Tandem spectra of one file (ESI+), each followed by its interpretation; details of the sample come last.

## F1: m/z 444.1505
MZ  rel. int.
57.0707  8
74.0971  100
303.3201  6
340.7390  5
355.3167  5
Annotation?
By mass alone: 74.0971 C4H12N+. Ranked ion formulas (unconfirmed): C19H26NO11+ (score 0.40, explains 51%). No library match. Retention time: 137 s.

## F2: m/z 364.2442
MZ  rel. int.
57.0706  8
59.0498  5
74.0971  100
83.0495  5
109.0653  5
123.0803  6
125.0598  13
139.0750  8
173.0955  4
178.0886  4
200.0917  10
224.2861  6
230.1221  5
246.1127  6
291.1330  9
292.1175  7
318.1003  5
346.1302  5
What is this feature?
By mass alone: 125.0598 C7H9O2+, 83.0495 C5H7O+, 74.0971 C4H12N+. Formula: undetermined. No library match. Retention time: 153 s.

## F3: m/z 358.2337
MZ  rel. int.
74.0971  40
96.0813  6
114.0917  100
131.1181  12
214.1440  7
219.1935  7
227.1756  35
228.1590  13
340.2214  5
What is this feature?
Fragments: 227.1756 C12H23N2O2+, 114.0917 C6H12NO+, 74.0971 C4H12N+. C17H32N3O5+; most likely C17H31N3O5 as [M+H]+. No structure assigned. Confidence 0.77. Retention time: 165 s.
Chance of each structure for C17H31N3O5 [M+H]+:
- NC(=O)CCCCCNC(=O)CCCCCNC(=O)CCCC(=O)O (in silico): 16%
- other: 84%

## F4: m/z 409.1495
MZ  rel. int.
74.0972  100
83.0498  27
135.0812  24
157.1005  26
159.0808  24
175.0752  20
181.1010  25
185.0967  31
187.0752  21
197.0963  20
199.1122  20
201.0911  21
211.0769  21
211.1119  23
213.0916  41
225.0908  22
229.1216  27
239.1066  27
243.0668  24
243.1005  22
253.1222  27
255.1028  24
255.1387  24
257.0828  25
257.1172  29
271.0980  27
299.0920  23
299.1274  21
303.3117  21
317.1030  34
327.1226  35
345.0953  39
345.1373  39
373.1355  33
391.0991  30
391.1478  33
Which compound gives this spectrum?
Peaks explained: 317.1030 C17H17O6+, 257.1172 C16H17O3+, 213.0916 C14H13O2+, 185.0967 C13H13O+. Ion formula probably C20H25O9+. Likely class: Prenol lipids. Confidence 0.87. Retention time: 170 s.

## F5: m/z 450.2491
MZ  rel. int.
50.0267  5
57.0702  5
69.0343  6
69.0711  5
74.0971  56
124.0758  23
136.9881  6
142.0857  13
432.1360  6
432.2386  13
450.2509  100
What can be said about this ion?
Mass differences fit H2O to 432.2386. Fragments: 432.2386 C24H34NO6+, 142.0857 C7H12NO2+, 124.0758 C7H10NO+, 74.0971 C4H12N+, 69.0343 C4H5O+, 57.0702 C4H9+. Ion formula probably C24H36NO7+. Confidence 0.61. Retention time: 179 s.

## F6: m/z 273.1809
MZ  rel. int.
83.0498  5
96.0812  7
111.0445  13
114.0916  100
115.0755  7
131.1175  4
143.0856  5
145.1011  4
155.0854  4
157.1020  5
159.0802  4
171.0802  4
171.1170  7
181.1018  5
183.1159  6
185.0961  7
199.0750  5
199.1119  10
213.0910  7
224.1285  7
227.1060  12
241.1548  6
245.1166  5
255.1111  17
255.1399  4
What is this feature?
Peaks explained: 114.0916 C6H12NO+, 111.0445 C6H7O2+. C13H25N2O4+; most likely C13H24N2O4 as [M+H]+. No structure assigned. Likely class: Fatty Acyls. Confidence 0.90. Retention time: 190 s.

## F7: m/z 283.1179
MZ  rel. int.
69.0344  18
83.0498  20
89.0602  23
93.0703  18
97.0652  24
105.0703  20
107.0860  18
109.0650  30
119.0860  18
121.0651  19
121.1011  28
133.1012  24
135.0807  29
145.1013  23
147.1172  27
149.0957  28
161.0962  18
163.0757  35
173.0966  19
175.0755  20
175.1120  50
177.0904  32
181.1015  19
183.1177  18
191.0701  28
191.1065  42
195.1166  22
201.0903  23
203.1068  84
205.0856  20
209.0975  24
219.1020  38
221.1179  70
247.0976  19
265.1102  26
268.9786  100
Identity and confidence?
Mass differences fit 2 H2O to 247.0976, CH2O2 + H2O to 219.1020, C6H10O5 to 121.0651, C6H8O6 to 107.0860. Fragment formulas: 221.1179 C13H17O3+, 203.1068 C13H15O2+, 175.1120 C12H15O+. C14H19O6+; most likely C14H18O6 as [M+H]+. No structure assigned. Confidence 0.95. Retention time: 199 s.

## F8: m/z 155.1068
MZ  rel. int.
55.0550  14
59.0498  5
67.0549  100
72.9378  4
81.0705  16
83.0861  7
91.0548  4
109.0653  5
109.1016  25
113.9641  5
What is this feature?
Mass differences fit CH2O2 to 109.1016. Fragment formulas: 109.1016 C8H13+, 67.0549 C5H7+. C9H15O2+; most likely C9H14O2 as [M+H]+. No structure assigned. Confidence 0.84. Retention time: 206 s.

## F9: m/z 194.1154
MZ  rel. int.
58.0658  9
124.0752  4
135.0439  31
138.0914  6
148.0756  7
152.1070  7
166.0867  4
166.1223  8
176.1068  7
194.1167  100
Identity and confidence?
Ion formula probably C9H17NNaO2+. This spectrum alone may not be enough to confirm it. Retention time: 206 s.

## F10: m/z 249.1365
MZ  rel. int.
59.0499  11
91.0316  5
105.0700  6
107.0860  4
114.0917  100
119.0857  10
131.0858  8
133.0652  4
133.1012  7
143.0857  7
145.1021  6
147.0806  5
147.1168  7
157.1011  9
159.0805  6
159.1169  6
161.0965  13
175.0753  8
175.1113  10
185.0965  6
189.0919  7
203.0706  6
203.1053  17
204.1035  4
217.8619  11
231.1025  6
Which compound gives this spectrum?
By mass alone: 131.0858 C10H11+, 119.0857 C9H11+, 114.0917 C6H12NO+. Formula: undetermined. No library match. Retention time: 218 s.

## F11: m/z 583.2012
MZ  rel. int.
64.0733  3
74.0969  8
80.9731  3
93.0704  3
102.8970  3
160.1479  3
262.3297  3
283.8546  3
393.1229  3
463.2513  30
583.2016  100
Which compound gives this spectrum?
By mass alone: 93.0704 C7H9+, 74.0969 C4H12N+. Formula: undetermined. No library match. Retention time: 219 s.

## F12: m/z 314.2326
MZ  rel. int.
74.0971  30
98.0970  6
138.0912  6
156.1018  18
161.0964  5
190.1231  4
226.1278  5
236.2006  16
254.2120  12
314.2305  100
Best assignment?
Mass differences fit C2H4O2 to 254.2120. By mass alone: 98.0970 C6H12N+, 74.0971 C4H12N+. Formula: undetermined. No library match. Retention time: 226 s.

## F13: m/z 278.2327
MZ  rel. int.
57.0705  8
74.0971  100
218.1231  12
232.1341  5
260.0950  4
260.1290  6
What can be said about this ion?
Assigned ions: 74.0971 C4H12N+, 57.0705 C4H9+. Ion formula probably C14H32NO4+. Confidence 0.80. Retention time: 239 s.

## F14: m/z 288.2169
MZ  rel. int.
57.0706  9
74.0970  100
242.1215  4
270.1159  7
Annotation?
Fragment formulas: 74.0970 C4H12N+, 57.0706 C4H9+. Ion formula probably C15H30NO4+. Confidence 0.68. Retention time: 246 s.

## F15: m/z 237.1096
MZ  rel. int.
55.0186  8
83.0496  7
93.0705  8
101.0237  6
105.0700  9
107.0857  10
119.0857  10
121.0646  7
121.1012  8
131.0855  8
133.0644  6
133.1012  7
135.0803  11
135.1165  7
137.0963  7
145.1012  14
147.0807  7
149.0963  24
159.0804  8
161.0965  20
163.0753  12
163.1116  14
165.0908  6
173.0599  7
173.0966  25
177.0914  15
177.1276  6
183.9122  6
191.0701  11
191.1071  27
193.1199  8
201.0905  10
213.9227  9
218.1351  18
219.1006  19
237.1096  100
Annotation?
Mass differences fit H2O to 219.1006, CO2 to 193.1199. Assigned ions: 219.1006 C11H16NaO3+, 161.0965 C11H13O+, 149.0963 C10H13O+. Ion formula probably C11H18NaO4+. Confidence 0.55. Retention time: 246 s.

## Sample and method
Source given for the study: environmental samples
MS platform: Q Exactive HF
Preparation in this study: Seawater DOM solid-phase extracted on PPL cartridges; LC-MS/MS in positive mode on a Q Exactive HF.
Setting: incubation experiment E2
Method: LC-MS/MS positive mode, Q Exactive HF
Extract: PPL solid-phase extraction
Material: seawater dissolved organic matter
Study: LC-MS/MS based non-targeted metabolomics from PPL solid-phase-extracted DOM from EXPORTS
Keywords: DOM, LC-MS/MS
